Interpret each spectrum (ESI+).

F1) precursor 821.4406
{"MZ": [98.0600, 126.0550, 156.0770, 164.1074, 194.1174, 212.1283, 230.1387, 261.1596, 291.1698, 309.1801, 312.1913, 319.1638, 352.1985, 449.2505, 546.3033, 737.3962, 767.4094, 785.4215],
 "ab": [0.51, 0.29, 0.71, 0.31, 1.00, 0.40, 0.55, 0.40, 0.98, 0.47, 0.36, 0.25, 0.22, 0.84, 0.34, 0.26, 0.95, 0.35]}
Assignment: Precursor loses 2 H2O to 785.4215, 3 H2O to 767.4094. Fragments with one fitting formula: 164.1074 C10H14NO+, 126.0550 C6H8NO2+, 98.0600 C5H8NO+. tR 1.7 min.

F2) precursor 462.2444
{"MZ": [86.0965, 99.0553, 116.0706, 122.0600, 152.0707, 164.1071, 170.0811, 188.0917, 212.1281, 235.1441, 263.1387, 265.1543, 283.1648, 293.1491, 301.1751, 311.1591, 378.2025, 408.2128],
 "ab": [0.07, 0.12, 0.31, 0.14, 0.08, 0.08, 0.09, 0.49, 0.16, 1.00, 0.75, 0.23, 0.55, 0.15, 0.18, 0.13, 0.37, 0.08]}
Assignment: Main product ions: 378.2025 C19H28N3O5+, 283.1648 C14H23N2O4+, 235.1441 C13H19N2O2+, 188.0917 C8H14NO4+. Likely formula C20H35N3O9 ([M+H]+, ion C20H36N3O9+). tR 1.7 min.
Chance of each structure for C20H35N3O9 [M+H]+: 0.07 CC(C)CC(NC(=O)C(C)NCC(=O)C(O)C(O)C(O)CO)C(=O)N1CCCC1C(=O)O (in silico); 0.05 CCC(C)C(NC(=O)C(C)NCC(=O)C(O)C(O)C(O)CO)C(=O)N1CCCC1C(=O)O (in silico); 0.88 something else

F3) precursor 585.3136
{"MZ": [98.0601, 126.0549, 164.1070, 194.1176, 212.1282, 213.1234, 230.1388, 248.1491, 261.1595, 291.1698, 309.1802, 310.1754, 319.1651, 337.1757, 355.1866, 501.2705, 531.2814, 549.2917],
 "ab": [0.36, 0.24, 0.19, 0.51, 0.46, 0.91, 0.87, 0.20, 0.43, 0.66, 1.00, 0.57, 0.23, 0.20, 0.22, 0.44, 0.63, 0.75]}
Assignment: Precursor loses 2 H2O to 549.2917, 3 H2O to 531.2814. Fragment formulas: 549.2917 C27H41N4O8+, 531.2814 C27H39N4O7+, 309.1802 C16H25N2O4+, 291.1698 C16H23N2O3+, 230.1388 C11H20NO4+, 213.1234 C10H17N2O3+. Likely formula C27H44N4O10 ([M+H]+, ion C27H45N4O10+). tR 1.7 min.
Chance of each structure for C27H44N4O10 [M+H]+: 0.11 CC(C)CC(NCC(=O)C(O)C(O)C(O)CO)C(=O)N1CCCC1C(=O)N1CCCC1C(=O)N1CCCC1C(=O)O (in silico); 0.03 CCC(C)C(NCC(=O)C(O)C(O)C(O)CO)C(=O)N1CCCC1C(=O)N1CCCC1C(=O)N1CCCC1C(=O)O (in silico); 0.86 something else

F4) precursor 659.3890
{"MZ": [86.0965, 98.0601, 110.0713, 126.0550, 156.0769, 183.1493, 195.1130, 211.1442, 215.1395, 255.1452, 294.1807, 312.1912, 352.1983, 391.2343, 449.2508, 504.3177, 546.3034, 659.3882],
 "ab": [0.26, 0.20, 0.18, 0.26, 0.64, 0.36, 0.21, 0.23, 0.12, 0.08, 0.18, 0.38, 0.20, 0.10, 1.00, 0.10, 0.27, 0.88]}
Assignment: Peaks explained: 449.2508 C21H33N6O5+, 312.1912 C15H26N3O4+, 156.0769 C6H10N3O2+. Likely formula C32H50N8O7 ([M+H]+, ion C32H51N8O7+). tR 1.7 min.
Chance of each structure for C32H50N8O7 [M+H]+: 0.08 CC(C)CC(N)C(=O)N1CCCC1C(=O)N1CCCC1C(=O)N1CCCC1C(=O)NC(C(=O)NC(Cc1cnc[nH]1)C(=O)O)C(C)C (in silico); 0.04 CCC(C)C(N)C(=O)N1CCCC1C(=O)N1CCCC1C(=O)N1CCCC1C(=O)NC(C(=O)NC(Cc1cnc[nH]1)C(=O)O)C(C)C (in silico); 0.88 something else

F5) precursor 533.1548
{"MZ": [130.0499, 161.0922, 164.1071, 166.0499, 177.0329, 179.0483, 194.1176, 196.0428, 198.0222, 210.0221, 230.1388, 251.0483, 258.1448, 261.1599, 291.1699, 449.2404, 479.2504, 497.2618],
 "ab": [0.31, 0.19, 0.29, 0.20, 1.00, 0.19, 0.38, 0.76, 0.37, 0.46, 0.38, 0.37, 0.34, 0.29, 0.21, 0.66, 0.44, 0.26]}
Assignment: Likely formula C20H28N4O11S ([M+H]+, ion C20H29N4O11S+). This scan alone may not settle the call. tR 1.8 min.

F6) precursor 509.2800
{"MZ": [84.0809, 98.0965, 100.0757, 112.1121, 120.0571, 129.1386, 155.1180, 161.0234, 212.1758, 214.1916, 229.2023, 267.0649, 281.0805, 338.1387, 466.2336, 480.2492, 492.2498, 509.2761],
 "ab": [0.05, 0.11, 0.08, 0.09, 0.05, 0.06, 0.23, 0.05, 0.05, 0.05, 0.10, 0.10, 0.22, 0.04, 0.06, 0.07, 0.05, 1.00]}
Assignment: Fragments with one fitting formula: 155.1180 C8H15N2O+, 129.1386 C7H17N2+, 112.1121 C7H14N+, 100.0757 C5H10NO+, 98.0965 C6H12N+. tR 1.8 min.

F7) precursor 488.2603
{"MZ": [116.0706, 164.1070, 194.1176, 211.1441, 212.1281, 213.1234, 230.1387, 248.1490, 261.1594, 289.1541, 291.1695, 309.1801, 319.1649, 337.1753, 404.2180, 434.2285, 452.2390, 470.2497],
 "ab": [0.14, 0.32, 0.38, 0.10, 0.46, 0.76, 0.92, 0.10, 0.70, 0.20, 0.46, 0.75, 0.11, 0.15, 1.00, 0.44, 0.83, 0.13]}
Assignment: Precursor loses H2O to 470.2497, 2 H2O to 452.2390, 3 H2O to 434.2285. Main product ions: 452.2390 C22H34N3O7+, 404.2180 C21H30N3O5+, 230.1387 C11H20NO4+, 213.1234 C10H17N2O3+. Likely formula C22H37N3O9 ([M+H]+, ion C22H38N3O9+). tR 1.9 min.
Chance of each structure for C22H37N3O9 [M+H]+: 0.09 CC(C)CC(NCC(=O)C(O)C(O)C(O)CO)C(=O)N1CCCC1C(=O)N1CCCC1C(=O)O (in silico); 0.05 CCC(C)C(NCC(=O)C(O)C(O)C(O)CO)C(=O)N1CCCC1C(=O)N1CCCC1C(=O)O (in silico); 0.86 something else

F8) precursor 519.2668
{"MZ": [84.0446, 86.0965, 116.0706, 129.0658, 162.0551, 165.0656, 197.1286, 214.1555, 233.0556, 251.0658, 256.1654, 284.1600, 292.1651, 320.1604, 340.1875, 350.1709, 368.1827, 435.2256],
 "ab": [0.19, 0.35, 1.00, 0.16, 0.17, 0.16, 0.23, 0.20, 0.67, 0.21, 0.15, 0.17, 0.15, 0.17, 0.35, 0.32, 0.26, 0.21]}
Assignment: Likely formula C22H38N4O10 ([M+H]+, ion C22H39N4O10+). Likely class: Carboxylic acids and derivatives. This scan alone may not settle the call. tR 1.9 min.

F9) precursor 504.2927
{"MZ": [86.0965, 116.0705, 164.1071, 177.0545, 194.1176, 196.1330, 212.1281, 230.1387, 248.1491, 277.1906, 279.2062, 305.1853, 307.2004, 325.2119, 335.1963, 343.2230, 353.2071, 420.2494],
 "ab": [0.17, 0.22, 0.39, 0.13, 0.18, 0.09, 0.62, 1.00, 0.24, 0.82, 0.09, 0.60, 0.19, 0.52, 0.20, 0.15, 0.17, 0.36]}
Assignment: Fragment formulas: 420.2494 C22H34N3O5+, 325.2119 C17H29N2O4+, 277.1906 C16H25N2O2+, 230.1387 C11H20NO4+, 212.1281 C11H18NO3+, 164.1071 C10H14NO+. Best ion formula, uncertain: C23H42N3O9+. tR 2.0 min.

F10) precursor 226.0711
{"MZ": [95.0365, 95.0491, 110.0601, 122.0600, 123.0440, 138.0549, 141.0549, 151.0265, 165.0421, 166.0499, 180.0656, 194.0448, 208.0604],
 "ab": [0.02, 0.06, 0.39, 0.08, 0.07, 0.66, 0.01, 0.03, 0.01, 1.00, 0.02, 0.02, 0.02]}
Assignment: Precursor loses C2H4O2 to 166.0499. Fragment formulas: 166.0499 C8H8NO3+, 138.0549 C7H8NO2+, 122.0600 C7H8NO+, 110.0601 C6H8NO+. [M+H]+ of C10H11NO5; best candidate, uncertain: HDMBOA, COc1ccc2c(c1)OC(O)C(=O)N2OC. tR 2.0 min.
Chance of each structure for C10H11NO5 [M+H]+: 0.66 HDMBOA, COc1ccc2c(c1)OC(O)C(=O)N2OC; 0.03 COC(=O)C(=O)Nc1cc(OC)ccc1O (in silico); 0.31 something else

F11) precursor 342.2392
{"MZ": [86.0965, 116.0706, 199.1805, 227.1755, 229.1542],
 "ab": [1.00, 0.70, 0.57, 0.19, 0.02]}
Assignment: Tentatively Leu-Ile-Pro, CCC(C)C(NC(=O)C(N)CC(C)C)C(=O)N1CCCC1C(=O)O or a related isomer (C17H31N3O4, [M+H]+). tR 2.0 min.
Chance of each structure for C17H31N3O4 [M+H]+: 0.10 Ile-Ile-Pro, CCC(C)C(N)C(=O)NC(C(=O)N1CCCC1C(=O)O)C(C)CC; 0.06 Leu-Leu-Pro, CC(C)CC(N)C(=O)NC(CC(C)C)C(=O)N1CCCC1C(=O)O; 0.05 Leu-Ile-Pro, CCC(C)C(NC(=O)C(N)CC(C)C)C(=O)N1CCCC1C(=O)O; 0.05 Ile-Leu-Pro, CCC(C)C(N)C(=O)NC(CC(C)C)C(=O)N1CCCC1C(=O)O; 0.74 something else

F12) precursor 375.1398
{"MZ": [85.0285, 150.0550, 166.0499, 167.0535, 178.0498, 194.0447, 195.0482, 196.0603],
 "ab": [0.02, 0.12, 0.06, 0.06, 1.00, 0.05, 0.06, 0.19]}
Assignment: Main product ions: 196.0603 C9H10NO4+, 178.0498 C9H8NO3+, 166.0499 C8H8NO3+, 150.0550 C8H8NO2+. Tentatively HMBOA + O-Hex, COc1ccc2c(c1)OC(OC1OC(CO)C(O)C(O)C1O)C(=O)N2 or a related isomer (C15H19NO9, [M+NH4]+). tR 2.0 min.
Chance of each structure for C15H19NO9 [M+NH4]+: 0.70 HMBOA + O-Hex, COc1ccc2c(c1)OC(OC1OC(CO)C(O)C(O)C1O)C(=O)N2; 0.05 CON1C(=O)C(OC2OC(CO)C(O)C(O)C2O)Oc2ccccc21; 0.04 COc1ccc2c(c1)OC(C1OC(CO)C(O)C(O)C1O)C(=O)N2O; 0.21 something else

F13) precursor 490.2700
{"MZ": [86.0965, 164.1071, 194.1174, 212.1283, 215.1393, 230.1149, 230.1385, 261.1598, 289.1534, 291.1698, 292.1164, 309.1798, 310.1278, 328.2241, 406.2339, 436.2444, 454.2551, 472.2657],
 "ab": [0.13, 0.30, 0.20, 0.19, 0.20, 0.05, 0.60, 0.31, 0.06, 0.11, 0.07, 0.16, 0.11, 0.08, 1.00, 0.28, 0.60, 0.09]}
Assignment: Fragments with one fitting formula: 164.1071 C10H14NO+, 86.0965 C5H12N+. tR 2.0 min.

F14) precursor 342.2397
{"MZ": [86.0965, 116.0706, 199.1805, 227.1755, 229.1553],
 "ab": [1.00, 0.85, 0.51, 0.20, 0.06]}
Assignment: Tentatively Leu-Ile-Pro, CCC(C)C(NC(=O)C(N)CC(C)C)C(=O)N1CCCC1C(=O)O or a related isomer (C17H31N3O4, [M+H]+). tR 2.1 min.
Chance of each structure for C17H31N3O4 [M+H]+: 0.10 Ile-Ile-Pro, CCC(C)C(N)C(=O)NC(C(=O)N1CCCC1C(=O)O)C(C)CC; 0.06 Leu-Leu-Pro, CC(C)CC(N)C(=O)NC(CC(C)C)C(=O)N1CCCC1C(=O)O; 0.05 Leu-Ile-Pro, CCC(C)C(NC(=O)C(N)CC(C)C)C(=O)N1CCCC1C(=O)O; 0.05 Ile-Leu-Pro, CCC(C)C(N)C(=O)NC(CC(C)C)C(=O)N1CCCC1C(=O)O; 0.74 something else

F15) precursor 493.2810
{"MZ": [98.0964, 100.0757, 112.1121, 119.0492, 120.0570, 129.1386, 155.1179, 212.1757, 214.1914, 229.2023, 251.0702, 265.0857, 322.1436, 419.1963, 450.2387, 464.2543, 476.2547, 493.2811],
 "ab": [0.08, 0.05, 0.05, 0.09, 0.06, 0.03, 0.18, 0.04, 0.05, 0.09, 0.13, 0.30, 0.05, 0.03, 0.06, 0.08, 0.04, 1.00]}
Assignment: Precursor loses NH3 to 476.2547. Fragments: 265.0857 C17H13O3+, 251.0702 C16H11O3+, 155.1179 C8H15N2O+. Tentatively O=C1C2c3cc(ccc3OC2c2ccc(O)cc2)C2CC(O)=NCCCN1CCCCNCCCN2 or a related isomer (C28H36N4O4, [M+H]+). Likely class: 2-arylbenzofuran flavonoids. tR 2.1 min.
Chance of each structure for C28H36N4O4 [M+H]+: 0.35 O=C1C2c3cc(ccc3OC2c2ccc(O)cc2)C2CC(O)=NCCCN1CCCCNCCCN2; 0.12 O=C1CC2NCCCNCCCCN(CCCN1)C(=O)C=Cc1ccc(O)c(c1)Oc1ccc2cc1; 0.11 O=C1CC2NCCCNCCCCN(CCCN1)C(=O)C1c3c(cccc32)OC1c1ccc(O)cc1; 0.06 O=C1CC2NCCCCNCCCN(CCCN1)C(=O)C1c3cc2ccc3OC1c1ccc(O)cc1; 0.36 something else

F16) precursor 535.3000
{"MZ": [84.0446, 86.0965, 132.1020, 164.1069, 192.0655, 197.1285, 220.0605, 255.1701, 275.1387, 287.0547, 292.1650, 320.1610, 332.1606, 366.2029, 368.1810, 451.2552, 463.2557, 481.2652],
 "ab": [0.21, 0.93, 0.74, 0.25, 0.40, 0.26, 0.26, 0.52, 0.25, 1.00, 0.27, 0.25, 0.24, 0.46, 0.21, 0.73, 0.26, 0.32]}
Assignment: Fragments with one fitting formula: 132.1020 C6H14NO2+, 86.0965 C5H12N+, 84.0446 C4H6NO+. tR 2.2 min.

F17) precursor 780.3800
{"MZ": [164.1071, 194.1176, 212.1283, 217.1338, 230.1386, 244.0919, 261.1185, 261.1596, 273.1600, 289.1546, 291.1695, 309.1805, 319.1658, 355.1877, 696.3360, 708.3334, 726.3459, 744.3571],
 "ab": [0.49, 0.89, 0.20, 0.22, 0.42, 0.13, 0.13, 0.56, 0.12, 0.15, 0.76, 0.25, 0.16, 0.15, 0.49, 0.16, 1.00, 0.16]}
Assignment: Precursor loses 2 H2O to 744.3571, 3 H2O to 726.3459. Fragments with one fitting formula: 164.1071 C10H14NO+. tR 2.2 min.

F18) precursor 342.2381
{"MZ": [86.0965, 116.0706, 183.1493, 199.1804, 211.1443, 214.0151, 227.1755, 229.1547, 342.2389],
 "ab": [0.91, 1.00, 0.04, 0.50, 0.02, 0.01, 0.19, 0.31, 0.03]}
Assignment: Peaks explained: 229.1547 C11H21N2O3+, 227.1755 C12H23N2O2+, 199.1804 C11H23N2O+, 116.0706 C5H10NO2+, 86.0965 C5H12N+. Tentatively Ile-Ile-Pro, CCC(C)C(N)C(=O)NC(C(=O)N1CCCC1C(=O)O)C(C)CC or a related isomer (C17H31N3O4, [M+H]+). Likely class: Carboxylic acids and derivatives. tR 2.2 min.
Chance of each structure for C17H31N3O4 [M+H]+: 0.25 Ile-Ile-Pro, CCC(C)C(N)C(=O)NC(C(=O)N1CCCC1C(=O)O)C(C)CC; 0.08 Ile-Leu-Pro, CCC(C)C(N)C(=O)NC(CC(C)C)C(=O)N1CCCC1C(=O)O; 0.05 Leu-Ile-Pro, CCC(C)C(NC(=O)C(N)CC(C)C)C(=O)N1CCCC1C(=O)O; 0.05 Leu-Leu-Pro, CC(C)CC(N)C(=O)NC(CC(C)C)C(=O)N1CCCC1C(=O)O; 0.57 something else

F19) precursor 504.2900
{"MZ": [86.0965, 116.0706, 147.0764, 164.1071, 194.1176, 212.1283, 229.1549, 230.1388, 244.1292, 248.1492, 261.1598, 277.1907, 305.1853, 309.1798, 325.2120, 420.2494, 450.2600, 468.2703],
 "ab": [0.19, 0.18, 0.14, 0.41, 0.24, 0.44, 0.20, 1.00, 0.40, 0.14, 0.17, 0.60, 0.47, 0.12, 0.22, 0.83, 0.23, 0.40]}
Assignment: Precursor loses 2 H2O to 468.2703, 3 H2O to 450.2600. Peaks explained: 420.2494 C22H34N3O5+, 230.1388 C11H20NO4+. Best ion formula, uncertain: C23H42N3O9+. tR 2.2 min.

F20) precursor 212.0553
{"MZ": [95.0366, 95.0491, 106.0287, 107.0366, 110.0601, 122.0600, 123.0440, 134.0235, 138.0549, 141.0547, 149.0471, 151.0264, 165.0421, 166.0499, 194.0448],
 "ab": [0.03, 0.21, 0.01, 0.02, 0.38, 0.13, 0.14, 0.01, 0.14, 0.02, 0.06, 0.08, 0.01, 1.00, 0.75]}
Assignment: Precursor loses H2O to 194.0448, CH2O2 to 166.0499, C2H2O3 to 138.0549. Peaks explained: 194.0448 C9H8NO4+, 166.0499 C8H8NO3+, 138.0549 C7H8NO2+, 123.0440 C7H7O2+, 110.0601 C6H8NO+, 95.0491 C6H7O+. Likely DIMBOA, COc1ccc2c(c1)OC(O)C(=O)N2O (C9H9NO5, [M+H]+). tR 2.2 min.
Chance of each structure for C9H9NO5 [M+H]+: 0.80 DIMBOA, COc1ccc2c(c1)OC(O)C(=O)N2O; 0.20 something else

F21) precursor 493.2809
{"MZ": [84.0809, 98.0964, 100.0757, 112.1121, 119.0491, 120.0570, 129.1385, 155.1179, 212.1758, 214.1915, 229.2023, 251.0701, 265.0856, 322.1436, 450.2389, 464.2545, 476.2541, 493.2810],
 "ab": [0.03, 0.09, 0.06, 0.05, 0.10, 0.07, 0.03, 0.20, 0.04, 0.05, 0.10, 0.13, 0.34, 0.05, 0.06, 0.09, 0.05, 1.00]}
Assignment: Precursor loses NH3 to 476.2541. Tentatively O=C1C2c3cc(ccc3OC2c2ccc(O)cc2)C2CC(O)=NCCCN1CCCCNCCCN2 or a related isomer (C28H36N4O4, [M+H]+). tR 2.2 min.
Chance of each structure for C28H36N4O4 [M+H]+: 0.35 O=C1C2c3cc(ccc3OC2c2ccc(O)cc2)C2CC(O)=NCCCN1CCCCNCCCN2; 0.12 O=C1CC2NCCCNCCCCN(CCCN1)C(=O)C=Cc1ccc(O)c(c1)Oc1ccc2cc1; 0.11 O=C1CC2NCCCNCCCCN(CCCN1)C(=O)C1c3c(cccc32)OC1c1ccc(O)cc1; 0.06 O=C1CC2NCCCCNCCCN(CCCN1)C(=O)C1c3cc2ccc3OC1c1ccc(O)cc1; 0.36 something else

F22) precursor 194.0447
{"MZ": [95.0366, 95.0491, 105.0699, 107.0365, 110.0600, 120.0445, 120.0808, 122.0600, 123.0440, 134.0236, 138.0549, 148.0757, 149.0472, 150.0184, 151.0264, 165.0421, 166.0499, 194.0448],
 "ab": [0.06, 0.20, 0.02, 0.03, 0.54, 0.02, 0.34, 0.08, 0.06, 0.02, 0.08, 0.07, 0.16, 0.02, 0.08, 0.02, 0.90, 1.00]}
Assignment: Precursor loses CO to 166.0499. Assigned ions: 166.0499 C8H8NO3+, 138.0549 C7H8NO2+, 123.0440 C7H7O2+, 122.0600 C7H8NO+, 110.0600 C6H8NO+, 95.0491 C6H7O+. The ion is C9H8NO4+. tR 2.2 min.
Chance of each structure: 0.30 DIMBOA, COc1ccc2c(c1)OC(O)C(=O)N2O as [M+H-H2O]+; 0.05 COc1ccc2c(c1)N(O)C(=O)C2=O as [M+H]+; 0.65 something else

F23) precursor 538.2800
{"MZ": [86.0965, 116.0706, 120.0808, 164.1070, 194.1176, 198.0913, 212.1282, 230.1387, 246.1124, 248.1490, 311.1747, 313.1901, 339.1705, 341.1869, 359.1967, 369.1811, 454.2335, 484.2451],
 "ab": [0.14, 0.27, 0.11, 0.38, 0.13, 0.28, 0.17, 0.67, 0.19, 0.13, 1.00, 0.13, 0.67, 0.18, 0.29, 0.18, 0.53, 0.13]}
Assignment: Best ion formula, uncertain: C26H45NNaO7S+. This spectrum alone may not be enough to confirm it. tR 2.2 min.

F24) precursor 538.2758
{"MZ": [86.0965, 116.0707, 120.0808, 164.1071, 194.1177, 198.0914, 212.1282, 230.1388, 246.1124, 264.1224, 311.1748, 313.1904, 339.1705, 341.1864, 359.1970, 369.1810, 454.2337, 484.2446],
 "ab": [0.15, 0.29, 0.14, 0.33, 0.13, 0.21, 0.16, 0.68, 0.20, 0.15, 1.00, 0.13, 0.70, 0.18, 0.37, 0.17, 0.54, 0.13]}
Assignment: Precursor loses 3 H2O to 484.2446. Peaks explained: 311.1748 C19H23N2O2+, 230.1388 C11H20NO4+. Likely formula C26H39N3O9 ([M+H]+, ion C26H40N3O9+). tR 2.3 min.
Chance of each structure for C26H39N3O9 [M+H]+: 0.10 CC(C)CC(NCC(=O)C(O)C(O)C(O)CO)C(=O)NC(Cc1ccccc1)C(=O)N1CCCC1C(=O)O (in silico); 0.90 something else

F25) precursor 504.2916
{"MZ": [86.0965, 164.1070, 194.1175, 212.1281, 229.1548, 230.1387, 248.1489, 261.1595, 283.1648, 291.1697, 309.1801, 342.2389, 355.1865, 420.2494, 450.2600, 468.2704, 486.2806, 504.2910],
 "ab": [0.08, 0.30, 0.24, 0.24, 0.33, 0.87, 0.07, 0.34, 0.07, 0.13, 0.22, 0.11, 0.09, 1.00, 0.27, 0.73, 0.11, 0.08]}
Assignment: Precursor loses H2O to 486.2806, 2 H2O to 468.2704, 3 H2O to 450.2600, C6H10O5 to 342.2389. Fragments: 420.2494 C22H34N3O5+, 230.1387 C11H20NO4+. Best ion formula, uncertain: C23H42N3O9+. tR 2.3 min.

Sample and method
Sample origin: Zea mays, Bacillus subtilis
MS platform: Q-Exactive
Preparation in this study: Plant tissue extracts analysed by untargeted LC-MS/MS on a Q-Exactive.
Time: time point T3
Material: seed
Study: Corn Time Laps II
Keywords: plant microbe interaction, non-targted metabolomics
